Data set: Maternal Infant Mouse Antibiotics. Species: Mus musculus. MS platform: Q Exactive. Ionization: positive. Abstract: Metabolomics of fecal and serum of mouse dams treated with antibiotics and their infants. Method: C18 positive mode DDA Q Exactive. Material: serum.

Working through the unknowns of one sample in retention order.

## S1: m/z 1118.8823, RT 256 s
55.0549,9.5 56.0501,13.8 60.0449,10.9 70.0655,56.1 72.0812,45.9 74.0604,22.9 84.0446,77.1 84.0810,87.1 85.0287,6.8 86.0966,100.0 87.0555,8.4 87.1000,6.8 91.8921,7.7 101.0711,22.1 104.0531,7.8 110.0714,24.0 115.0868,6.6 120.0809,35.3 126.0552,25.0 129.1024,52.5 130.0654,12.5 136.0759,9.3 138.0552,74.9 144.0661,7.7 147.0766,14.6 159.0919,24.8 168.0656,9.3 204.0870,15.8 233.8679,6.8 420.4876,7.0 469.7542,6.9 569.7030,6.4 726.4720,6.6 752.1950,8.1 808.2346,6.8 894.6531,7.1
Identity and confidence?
Low-mass fragments fit 138.0552 C7H8NO2+, 129.1024 C6H13N2O+, 120.0809 C8H10N+, 86.0966 C5H12N+, 84.0810 C5H10N+, 84.0446 C4H6NO+, 72.0812 C4H10N+, 70.0655 C4H8N+. Often a marker: 120.0809 (phenylalanine immonium), 86.0966 (leucine or isoleucine immonium), 84.0810 (lysine or pipecolate immonium); isomers are possible.

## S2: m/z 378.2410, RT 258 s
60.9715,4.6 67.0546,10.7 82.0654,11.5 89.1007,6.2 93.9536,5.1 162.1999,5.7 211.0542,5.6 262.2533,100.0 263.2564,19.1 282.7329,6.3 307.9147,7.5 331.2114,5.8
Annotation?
Ion formula C18H37NO5P+; adduct and structure open. Some main peaks are unassigned, so the spectrum may be mixed.

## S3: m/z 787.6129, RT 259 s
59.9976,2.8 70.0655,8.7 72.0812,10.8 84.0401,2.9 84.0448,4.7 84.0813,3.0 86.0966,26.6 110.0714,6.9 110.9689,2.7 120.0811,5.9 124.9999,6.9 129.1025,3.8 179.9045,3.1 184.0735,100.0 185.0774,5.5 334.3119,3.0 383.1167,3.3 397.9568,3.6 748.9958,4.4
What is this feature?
Low-mass fragments fit 120.0811 C8H10N+, 110.0714 C5H8N3+, 86.0966 C5H12N+, 72.0812 C4H10N+, 70.0655 C4H8N+.

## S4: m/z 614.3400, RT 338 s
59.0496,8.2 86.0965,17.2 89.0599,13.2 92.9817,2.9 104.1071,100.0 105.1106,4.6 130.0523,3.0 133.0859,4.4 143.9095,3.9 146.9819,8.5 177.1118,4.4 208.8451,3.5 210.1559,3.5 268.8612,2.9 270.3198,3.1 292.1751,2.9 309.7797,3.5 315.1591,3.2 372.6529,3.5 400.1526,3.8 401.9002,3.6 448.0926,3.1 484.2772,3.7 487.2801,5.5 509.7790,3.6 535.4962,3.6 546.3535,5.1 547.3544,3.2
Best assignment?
Low-mass fragments fit 104.1071 C5H14NO+, 89.0599 C4H9O2+, 86.0965 C5H12N+, 59.0496 C3H7O+. Often a marker: 104.1071 (choline), 86.0965 (leucine or isoleucine immonium); isomers are possible.

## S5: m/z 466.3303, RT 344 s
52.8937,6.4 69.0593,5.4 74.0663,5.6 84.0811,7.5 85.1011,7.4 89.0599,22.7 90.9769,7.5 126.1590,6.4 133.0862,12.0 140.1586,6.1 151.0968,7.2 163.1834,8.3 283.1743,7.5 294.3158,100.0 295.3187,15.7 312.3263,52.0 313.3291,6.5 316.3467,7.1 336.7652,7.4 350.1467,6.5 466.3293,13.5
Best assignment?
C23H49NO6P+; most likely C23H48NO6P as [M+H]+. No structure assigned. Likely class: Glycerophospholipids. A better scan would help confirm this. Confidence 0.74.
Ranked candidates for C23H48NO6P [M+H]+: CCCCCCCCC=CCCCCCCCCC(CN)OP(=O)(O)OCC(O)CO 4% | CCCCCCCCC=CCCCCCCCCNCCOP(=O)(O)OCC(O)CO (in silico) 3% | not listed 93%

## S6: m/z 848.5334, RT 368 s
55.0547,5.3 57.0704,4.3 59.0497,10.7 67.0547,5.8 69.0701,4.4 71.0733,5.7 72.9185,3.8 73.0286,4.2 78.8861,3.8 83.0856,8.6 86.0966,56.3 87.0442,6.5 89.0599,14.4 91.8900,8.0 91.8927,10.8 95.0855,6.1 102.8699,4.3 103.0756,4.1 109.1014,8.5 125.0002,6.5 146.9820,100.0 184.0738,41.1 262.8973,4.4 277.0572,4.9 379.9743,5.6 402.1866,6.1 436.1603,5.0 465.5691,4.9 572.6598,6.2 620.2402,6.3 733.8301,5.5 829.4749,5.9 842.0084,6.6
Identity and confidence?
Low-mass fragments fit 109.1014 C8H13+, 95.0855 C7H11+, 89.0599 C4H9O2+, 87.0442 C4H7O2+, 86.0966 C5H12N+, 83.0856 C6H11+, 67.0547 C5H7+, 59.0497 C3H7O+.

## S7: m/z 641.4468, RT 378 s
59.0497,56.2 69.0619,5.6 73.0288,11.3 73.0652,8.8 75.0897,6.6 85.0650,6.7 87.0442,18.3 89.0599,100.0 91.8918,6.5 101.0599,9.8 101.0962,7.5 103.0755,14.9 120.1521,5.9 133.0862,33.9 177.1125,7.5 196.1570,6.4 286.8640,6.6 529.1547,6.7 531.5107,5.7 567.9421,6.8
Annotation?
Ion formula probably C32H65O12+. Confidence 0.81.

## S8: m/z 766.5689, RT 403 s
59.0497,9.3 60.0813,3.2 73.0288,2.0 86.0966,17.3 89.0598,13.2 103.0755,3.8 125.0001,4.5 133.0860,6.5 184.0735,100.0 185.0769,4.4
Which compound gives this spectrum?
Low-mass fragments fit 133.0860 C6H13O3+, 89.0598 C4H9O2+, 86.0966 C5H12N+, 59.0497 C3H7O+.

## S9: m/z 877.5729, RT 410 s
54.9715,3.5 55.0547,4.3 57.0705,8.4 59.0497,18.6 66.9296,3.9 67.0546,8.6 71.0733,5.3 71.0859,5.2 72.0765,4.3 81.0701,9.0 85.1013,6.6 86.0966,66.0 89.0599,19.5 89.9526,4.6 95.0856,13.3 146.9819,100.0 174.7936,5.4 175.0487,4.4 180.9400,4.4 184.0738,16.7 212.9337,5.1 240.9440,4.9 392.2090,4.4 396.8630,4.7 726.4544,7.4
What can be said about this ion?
Low-mass fragments fit 95.0856 C7H11+, 89.0599 C4H9O2+, 86.0966 C5H12N+, 85.1013 C6H13+, 81.0701 C6H9+, 71.0859 C5H11+, 67.0546 C5H7+, 57.0705 C4H9+. Often a marker: 89.0599 (polyethylene glycol unit); isomers are possible.

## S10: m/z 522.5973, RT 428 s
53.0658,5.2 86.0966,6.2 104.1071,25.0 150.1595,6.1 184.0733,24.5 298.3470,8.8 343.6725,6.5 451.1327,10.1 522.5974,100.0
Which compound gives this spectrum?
Low-mass fragments fit 104.1071 C5H14NO+, 86.0966 C5H12N+. Often a marker: 104.1071 (choline); isomers are possible.

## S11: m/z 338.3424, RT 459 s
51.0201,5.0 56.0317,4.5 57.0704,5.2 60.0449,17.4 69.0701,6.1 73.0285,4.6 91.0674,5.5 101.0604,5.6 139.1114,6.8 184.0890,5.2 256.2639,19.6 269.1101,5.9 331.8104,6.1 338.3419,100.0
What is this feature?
Peaks explained: 256.2639 C16H34NO+, 139.1114 C9H15O+, 69.0701 C5H9+, 60.0449 C2H6NO+. Ion formula probably C22H44NO+. Confidence 0.70.
Ranked candidates for C22H43NO [M+H]+: N-cyclohexylhexadecanamide, CCCCCCCCCCCCCCCC(=O)NC1CCCCC1 16% | not listed 84%

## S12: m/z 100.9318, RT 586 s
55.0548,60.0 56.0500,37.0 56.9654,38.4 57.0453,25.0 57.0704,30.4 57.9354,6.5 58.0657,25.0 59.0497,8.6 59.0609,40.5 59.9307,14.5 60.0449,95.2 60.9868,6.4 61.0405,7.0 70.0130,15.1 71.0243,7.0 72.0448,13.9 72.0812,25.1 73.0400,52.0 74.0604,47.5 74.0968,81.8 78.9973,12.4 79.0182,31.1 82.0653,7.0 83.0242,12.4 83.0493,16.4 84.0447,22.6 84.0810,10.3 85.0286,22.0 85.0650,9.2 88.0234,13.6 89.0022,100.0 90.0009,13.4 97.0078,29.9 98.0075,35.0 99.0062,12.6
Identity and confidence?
No annotation.

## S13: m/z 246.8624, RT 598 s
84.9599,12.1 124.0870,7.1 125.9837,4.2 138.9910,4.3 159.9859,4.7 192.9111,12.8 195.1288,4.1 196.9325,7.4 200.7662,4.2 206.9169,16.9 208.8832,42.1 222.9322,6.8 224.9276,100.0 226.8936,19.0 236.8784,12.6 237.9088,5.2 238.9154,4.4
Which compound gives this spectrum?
Reads as inorganic or metal-containing ion. Confidence 0.80.
